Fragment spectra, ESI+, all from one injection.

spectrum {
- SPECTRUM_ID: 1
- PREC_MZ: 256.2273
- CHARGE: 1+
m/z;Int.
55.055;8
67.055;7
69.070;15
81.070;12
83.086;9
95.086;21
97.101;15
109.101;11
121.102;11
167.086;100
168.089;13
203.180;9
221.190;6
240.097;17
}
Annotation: Ion formula C15H30NO2+; adduct and structure open. This scan alone may not settle the call. Some main peaks are unassigned, so the spectrum may be mixed. RT = 4.7 min

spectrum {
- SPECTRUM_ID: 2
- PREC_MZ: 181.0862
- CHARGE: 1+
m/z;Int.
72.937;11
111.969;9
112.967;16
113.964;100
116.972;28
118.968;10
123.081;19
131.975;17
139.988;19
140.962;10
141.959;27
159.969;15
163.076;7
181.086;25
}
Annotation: Best ion formula, uncertain: C10H13O3+. This scan alone may not settle the call. Some main peaks are unassigned, so the spectrum may be mixed. RT = 3.9 min

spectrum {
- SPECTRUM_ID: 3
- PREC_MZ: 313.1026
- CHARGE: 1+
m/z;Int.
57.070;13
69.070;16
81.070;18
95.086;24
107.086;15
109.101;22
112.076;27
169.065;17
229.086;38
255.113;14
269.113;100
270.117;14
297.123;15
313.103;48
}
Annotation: Mass differences fit CO2 to 269.113. By mass alone: 112.076 C6H10NO+, 109.101 C8H13+, 107.086 C8H11+, 95.086 C7H11+, 81.070 C6H9+, 69.070 C5H9+, 57.070 C4H9+. RT = 4.5 min

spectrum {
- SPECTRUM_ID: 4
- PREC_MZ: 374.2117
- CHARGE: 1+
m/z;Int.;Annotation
58.066;100;C3H8N+
90.977;20;
129.070;5;C10H9+
374.212;28;C25H28NO2+ (precursor)
}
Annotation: [M+H]+ of C25H27NO2; best candidate, uncertain: Endoxifen, CCC(=C(c1ccc(O)cc1)c1ccc(OCCNC)cc1)c1ccccc1. Class: Stilbenes. RT = 4.1 min.
Chance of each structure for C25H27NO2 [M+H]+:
- Endoxifen, CCC(=C(c1ccc(O)cc1)c1ccc(OCCNC)cc1)c1ccccc1: 0.59
- CCC(=C(c1ccccc1)c1ccc(OCCNC)cc1)c1ccc(O)cc1: 0.07
- something else: 0.34

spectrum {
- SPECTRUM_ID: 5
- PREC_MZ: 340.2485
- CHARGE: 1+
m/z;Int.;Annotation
55.055;10;C4H7+
60.081;11;C3H10N+
81.070;21;C6H9+
85.029;100;C4H5O2+
90.977;18;
92.055;9;
95.086;21;C7H11+
109.101;9;C8H13+
114.067;14;
121.101;10;C9H13+
135.117;8;C10H15+
299.064;8;
301.075;69;
340.248;36;C19H34NO4+ (precursor)
}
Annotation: Ion formula C19H34NO4+; adduct and structure open. Class: Fatty Acyls. RT = 4.2 min

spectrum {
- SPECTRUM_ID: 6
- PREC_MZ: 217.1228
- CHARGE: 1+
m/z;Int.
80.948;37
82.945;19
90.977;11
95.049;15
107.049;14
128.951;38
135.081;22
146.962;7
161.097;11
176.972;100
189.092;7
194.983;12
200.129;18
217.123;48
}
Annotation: Ion formula C14H17O2+; adduct and structure open. Some main peaks are unassigned, so the spectrum may be mixed. RT = 4.8 min

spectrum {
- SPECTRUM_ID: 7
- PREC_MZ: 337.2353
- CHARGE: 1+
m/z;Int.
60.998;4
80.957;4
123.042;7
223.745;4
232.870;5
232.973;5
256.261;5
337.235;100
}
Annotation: C18H34NaO4+; most likely C18H34O4 as [M+Na]+. No structure assigned. RT = 4.7 min

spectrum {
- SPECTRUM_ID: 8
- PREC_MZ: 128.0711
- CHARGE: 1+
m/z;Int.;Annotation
55.055;13;C4H7+ loss of C2H3NO2
69.070;25;C5H9+ loss of CHNO2
82.065;76;C5H8N+ loss of CH2O2
84.045;27;C4H6NO+ loss of C2H4O
84.081;22;C5H10N+ loss of CO2
85.007;49;
86.007;35;
86.060;9;C4H8NO+ loss of C2H2O
97.008;8;
100.076;22;C5H10NO+ loss of CO
110.060;16;C6H8NO+ loss of H2O
111.969;27;
112.967;11;
128.071;100;C6H10NO2+ (precursor)
}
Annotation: Best ion formula, uncertain: C6H10NO2+. RT = 4.6 min

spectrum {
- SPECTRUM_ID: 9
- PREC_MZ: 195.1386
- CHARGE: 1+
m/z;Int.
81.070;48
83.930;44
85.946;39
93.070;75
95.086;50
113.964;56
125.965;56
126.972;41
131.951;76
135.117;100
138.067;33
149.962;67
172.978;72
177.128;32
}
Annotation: C12H19O2+; most likely C12H18O2 as [M+H]+. No structure assigned. Some main peaks are unassigned, so the spectrum may be mixed. RT = 4.7 min

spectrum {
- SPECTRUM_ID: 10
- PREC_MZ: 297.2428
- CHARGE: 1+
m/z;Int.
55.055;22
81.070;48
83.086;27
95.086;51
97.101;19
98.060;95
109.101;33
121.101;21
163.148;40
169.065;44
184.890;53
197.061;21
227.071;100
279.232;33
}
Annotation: Ion formula C18H33O3+; adduct and structure open. RT = 4.7 min

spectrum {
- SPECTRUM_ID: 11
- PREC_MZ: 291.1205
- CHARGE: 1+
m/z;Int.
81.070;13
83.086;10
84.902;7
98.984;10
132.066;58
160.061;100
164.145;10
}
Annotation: Ion formula C14H20NaO5+; adduct and structure open. Another ion of the same compound would help confirm this. Some main peaks are unassigned, so the spectrum may be mixed. RT = 4.5 min

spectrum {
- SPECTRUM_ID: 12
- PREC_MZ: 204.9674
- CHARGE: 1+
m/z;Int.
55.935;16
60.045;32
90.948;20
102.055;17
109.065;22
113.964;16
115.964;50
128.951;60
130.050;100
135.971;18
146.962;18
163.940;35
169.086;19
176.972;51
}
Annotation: Likely iron adduct ion: FeC4H7NO5+. RT = 4.2 min

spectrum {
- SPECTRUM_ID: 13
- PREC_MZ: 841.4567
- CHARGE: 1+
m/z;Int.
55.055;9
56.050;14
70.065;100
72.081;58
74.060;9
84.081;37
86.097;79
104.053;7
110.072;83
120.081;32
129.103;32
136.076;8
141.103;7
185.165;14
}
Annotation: By mass alone: 141.103 C7H13N2O+, 136.076 C8H10NO+, 129.103 C6H13N2O+, 120.081 C8H10N+, 110.072 C5H8N3+, 86.097 C5H12N+, 84.081 C5H10N+, 74.060 C3H8NO+, 72.081 C4H10N+, 70.065 C4H8N+, 56.050 C3H6N+, 55.055 C4H7+. RT = 3.9 min

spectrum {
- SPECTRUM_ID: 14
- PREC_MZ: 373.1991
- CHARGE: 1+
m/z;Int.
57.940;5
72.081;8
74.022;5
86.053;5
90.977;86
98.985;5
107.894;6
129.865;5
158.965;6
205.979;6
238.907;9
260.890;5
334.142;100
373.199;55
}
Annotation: Best ion formula, uncertain: C20H30NaO5+. Another ion of the same compound would help confirm this. Some main peaks are unassigned, so the spectrum may be mixed. RT = 5.0 min

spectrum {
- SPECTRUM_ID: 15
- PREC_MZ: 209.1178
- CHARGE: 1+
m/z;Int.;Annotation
57.070;20;C4H9+ loss of C8H8O3
69.070;5;C5H9+ loss of C7H8O3
84.960;6;
107.086;4;C8H11+ loss of C4H6O3
117.960;21;
135.044;22;C8H7O2+ loss of C4H10O
139.040;29;C7H7O3+ loss of C5H10
139.123;7;
151.076;4;C9H11O2+ loss of C3H6O
151.112;5;C10H15O+ loss of C2H2O2
153.055;49;C8H9O3+ loss of C4H8
167.155;5;
193.123;11;
209.118;100;C12H17O3+ (precursor)
}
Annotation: C12H17O3+; most likely C12H16O3 as [M+H]+. No structure assigned. RT = 4.5 min

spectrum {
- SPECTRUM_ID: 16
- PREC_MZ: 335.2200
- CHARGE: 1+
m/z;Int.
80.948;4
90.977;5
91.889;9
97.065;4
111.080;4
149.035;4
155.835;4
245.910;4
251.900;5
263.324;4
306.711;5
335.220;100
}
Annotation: Ion formula C18H32NaO4+; adduct and structure open. This scan alone may not settle the call. RT = 4.9 min

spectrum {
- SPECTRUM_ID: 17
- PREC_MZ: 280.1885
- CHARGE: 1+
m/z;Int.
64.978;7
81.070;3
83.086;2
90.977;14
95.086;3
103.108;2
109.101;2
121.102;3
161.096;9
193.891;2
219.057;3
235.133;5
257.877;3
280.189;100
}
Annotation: Ion formula C14H27NNaO3+; adduct and structure open. Another ion of the same compound would help confirm this. RT = 4.4 min

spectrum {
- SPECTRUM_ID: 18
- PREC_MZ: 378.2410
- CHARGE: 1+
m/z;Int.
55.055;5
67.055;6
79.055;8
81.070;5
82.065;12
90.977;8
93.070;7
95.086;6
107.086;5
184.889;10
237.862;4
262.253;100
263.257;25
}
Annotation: Ion formula C18H37NO5P+; adduct and structure open. Some main peaks are unassigned, so the spectrum may be mixed. RT = 4.5 min

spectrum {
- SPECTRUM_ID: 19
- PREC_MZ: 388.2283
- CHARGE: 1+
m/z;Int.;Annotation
72.081;100;C4H10N+
91.888;11;
184.890;7;
252.877;5;
301.993;4;
388.228;41;C26H30NO2+ (precursor)
}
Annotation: [M+H]+ of C26H29NO2; a weak lead is Droloxifene, CCC(=C(c1ccc(OCCN(C)C)cc1)c1cccc(O)c1)c1ccccc1 or something close to it. This scan alone may not settle the call. RT = 4.3 min.
Chance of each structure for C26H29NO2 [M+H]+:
- Droloxifene, CCC(=C(c1ccc(OCCN(C)C)cc1)c1cccc(O)c1)c1ccccc1: 0.18
- 4-Hydroxytamoxifen, CCC(=C(c1ccc(O)cc1)c1ccc(OCCN(C)C)cc1)c1ccccc1: 0.14
- CCC(=C(c1ccccc1)c1ccc(OCCN(C)C)cc1)c1cccc(O)c1: 0.10
- something else: 0.58

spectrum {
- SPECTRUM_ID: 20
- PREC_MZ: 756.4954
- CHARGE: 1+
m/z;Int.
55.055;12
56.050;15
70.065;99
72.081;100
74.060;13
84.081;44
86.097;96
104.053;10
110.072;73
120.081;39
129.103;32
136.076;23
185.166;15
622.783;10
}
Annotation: By mass alone: 136.076 C8H10NO+, 129.103 C6H13N2O+, 120.081 C8H10N+, 110.072 C5H8N3+, 86.097 C5H12N+, 84.081 C5H10N+, 74.060 C3H8NO+, 72.081 C4H10N+, 70.065 C4H8N+, 56.050 C3H6N+. Candidate ion formulas, none certain: C46H66N3O6+, score 0.21. RT = 4.0 min

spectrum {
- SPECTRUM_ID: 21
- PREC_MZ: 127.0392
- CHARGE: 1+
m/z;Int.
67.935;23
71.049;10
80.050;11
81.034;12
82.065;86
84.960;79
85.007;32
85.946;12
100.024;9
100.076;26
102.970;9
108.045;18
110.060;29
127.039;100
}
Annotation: Ion formula C6H7O3+; adduct and structure open. Another ion of the same compound would help confirm this. Some main peaks are unassigned, so the spectrum may be mixed. RT = 4.3 min

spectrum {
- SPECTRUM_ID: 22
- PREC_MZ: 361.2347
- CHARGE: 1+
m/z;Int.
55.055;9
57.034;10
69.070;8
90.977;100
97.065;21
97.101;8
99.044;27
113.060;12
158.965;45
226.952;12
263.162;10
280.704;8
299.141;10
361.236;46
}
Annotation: Ion formula C20H34NaO4+; adduct and structure open. This scan alone may not settle the call. Some main peaks are unassigned, so the spectrum may be mixed. RT = 4.6 min

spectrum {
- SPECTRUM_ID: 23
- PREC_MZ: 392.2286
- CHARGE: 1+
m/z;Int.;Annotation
57.070;8;C4H9+
71.086;8;C5H11+
113.060;100;C6H9O2+ (piece *CCOC(=O)C(=C)C)
114.063;8;
149.024;68;C8H5O3+
150.027;14;
167.034;7;C8H7O4+
}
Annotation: [M+NH4]+ of C18H30O8, probably C=C(C)C(=O)OCCOCCOCCOCCOCCOC(=O)C(=C)C. RT = 4.3 min.
Chance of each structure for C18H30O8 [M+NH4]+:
- C=C(C)C(=O)OCCOCCOCCOCCOCCOC(=O)C(=C)C: 0.71
- something else: 0.29

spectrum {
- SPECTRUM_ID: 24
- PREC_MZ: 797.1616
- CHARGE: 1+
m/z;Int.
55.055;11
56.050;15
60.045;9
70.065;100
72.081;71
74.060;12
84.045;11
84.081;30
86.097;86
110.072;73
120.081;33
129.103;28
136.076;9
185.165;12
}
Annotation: By mass alone: 136.076 C8H10NO+, 129.103 C6H13N2O+, 120.081 C8H10N+, 110.072 C5H8N3+, 86.097 C5H12N+, 84.081 C5H10N+, 84.045 C4H6NO+, 74.060 C3H8NO+, 72.081 C4H10N+, 70.065 C4H8N+, 60.045 C2H6NO+, 56.050 C3H6N+, 55.055 C4H7+. RT = 3.9 min

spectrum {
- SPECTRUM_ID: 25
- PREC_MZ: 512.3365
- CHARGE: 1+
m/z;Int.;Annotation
60.081;5;C3H10N+
86.097;13;C5H12N+
104.107;94;C5H14NO+
105.111;6;
137.060;6;C8H9O2+
184.074;100;C5H15NO4P+
185.077;4;
494.323;5;
512.337;10;C24H51NO8P+ (precursor)
}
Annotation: Tentatively the lipid LPC 16:0;O (C24H50NO8P, [M+H]+). RT = 4.1 min

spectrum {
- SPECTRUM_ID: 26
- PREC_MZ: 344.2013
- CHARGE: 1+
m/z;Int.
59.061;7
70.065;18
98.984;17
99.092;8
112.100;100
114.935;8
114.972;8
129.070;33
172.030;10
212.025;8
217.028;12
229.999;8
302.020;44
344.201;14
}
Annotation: By mass alone: 129.070 C10H9+, 99.092 C5H11N2+, 70.065 C4H8N+, 59.061 C2H7N2+. RT = 4.6 min

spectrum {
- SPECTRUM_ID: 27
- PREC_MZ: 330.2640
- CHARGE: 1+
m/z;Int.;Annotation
81.070;22;C6H9+
85.065;14;C5H9O+
91.888;11;
95.049;12;C6H7O+
95.086;18;C7H11+
98.984;100;
109.102;11;C8H13+
121.102;13;C9H13+
123.081;15;C8H11O+
135.118;13;C10H15+ loss of C8H21NO4
226.880;12;
266.874;11;
295.227;69;C18H31O3+ loss of H2O + NH3
296.231;20;
}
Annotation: Best ion formula, uncertain: C18H36NO4+. RT = 4.9 min

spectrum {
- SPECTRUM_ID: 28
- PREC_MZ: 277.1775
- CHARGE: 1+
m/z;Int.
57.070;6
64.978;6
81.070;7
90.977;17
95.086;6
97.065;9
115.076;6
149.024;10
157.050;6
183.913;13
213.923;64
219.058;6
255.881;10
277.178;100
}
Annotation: Ion formula C15H26NaO3+; adduct and structure open. Another ion of the same compound would help confirm this. RT = 4.8 min

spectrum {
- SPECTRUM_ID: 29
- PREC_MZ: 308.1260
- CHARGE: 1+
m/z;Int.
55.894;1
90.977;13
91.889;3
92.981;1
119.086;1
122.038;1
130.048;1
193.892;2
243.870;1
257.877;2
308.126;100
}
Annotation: Ion formula C17H19NNaO3+; adduct and structure open. Another ion of the same compound would help confirm this. RT = 4.6 min

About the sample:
Source: Homo sapiens
MS platform: Q Exactive
Study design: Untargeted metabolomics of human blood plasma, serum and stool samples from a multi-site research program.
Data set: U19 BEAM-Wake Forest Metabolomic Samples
